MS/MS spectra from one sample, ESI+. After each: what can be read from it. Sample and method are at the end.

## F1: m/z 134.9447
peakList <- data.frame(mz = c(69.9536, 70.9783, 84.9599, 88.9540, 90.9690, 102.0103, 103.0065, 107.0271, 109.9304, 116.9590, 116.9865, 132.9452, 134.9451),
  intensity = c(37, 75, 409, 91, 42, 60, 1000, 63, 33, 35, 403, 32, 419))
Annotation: Likely inorganic or metal-containing ion. Eluted at 650 s.

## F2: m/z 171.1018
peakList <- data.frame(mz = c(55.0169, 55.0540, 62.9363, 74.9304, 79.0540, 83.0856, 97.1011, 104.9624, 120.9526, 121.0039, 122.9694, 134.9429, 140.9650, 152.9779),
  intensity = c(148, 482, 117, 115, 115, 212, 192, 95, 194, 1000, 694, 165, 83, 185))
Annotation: Ion formula C9H15O3+; adduct and structure open. This scan alone may not settle the call. Much of the strong signal is not assigned to this ion. Eluted at 634 s.

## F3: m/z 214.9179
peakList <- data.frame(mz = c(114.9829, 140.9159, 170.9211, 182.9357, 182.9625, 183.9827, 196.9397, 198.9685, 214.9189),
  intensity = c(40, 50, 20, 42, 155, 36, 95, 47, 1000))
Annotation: Likely inorganic or metal-containing ion. This scan alone may not settle the call. Eluted at 655 s.

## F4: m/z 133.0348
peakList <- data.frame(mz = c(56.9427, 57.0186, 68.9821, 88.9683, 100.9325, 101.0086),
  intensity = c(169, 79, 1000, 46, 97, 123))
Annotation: Likely magnesium adduct ion: MgC3H9O4+. Eluted at 628 s.

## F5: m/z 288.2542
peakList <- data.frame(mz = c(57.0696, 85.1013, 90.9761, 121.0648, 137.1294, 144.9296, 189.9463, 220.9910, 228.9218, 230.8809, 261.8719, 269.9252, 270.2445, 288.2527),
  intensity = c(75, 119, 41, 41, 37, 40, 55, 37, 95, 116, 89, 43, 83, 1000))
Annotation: C16H34NO3+; most likely C16H33NO3 as [M+H]+. No structure assigned. Eluted at 657 s.

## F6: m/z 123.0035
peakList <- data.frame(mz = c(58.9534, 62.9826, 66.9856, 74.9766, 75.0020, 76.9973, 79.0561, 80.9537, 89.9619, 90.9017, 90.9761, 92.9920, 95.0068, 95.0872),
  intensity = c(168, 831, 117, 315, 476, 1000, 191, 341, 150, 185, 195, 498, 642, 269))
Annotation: Likely inorganic or metal-containing ion. This scan alone may not settle the call. Eluted at 650 s.

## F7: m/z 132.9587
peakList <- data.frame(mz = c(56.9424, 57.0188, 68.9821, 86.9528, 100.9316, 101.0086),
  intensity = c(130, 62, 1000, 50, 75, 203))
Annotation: Likely inorganic or metal-containing ion. Eluted at 647 s.

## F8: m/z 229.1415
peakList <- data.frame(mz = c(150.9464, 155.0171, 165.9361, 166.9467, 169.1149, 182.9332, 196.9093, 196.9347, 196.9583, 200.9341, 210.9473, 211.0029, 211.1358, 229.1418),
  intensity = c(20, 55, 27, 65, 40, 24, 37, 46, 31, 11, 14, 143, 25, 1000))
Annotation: Ion formula C10H22NaO4+; adduct and structure open. Another ion of the same compound would help confirm this. Eluted at 629 s.

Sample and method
MS platform: 6545 Q-TOF LC/MS
This injection: run type: blank
Title: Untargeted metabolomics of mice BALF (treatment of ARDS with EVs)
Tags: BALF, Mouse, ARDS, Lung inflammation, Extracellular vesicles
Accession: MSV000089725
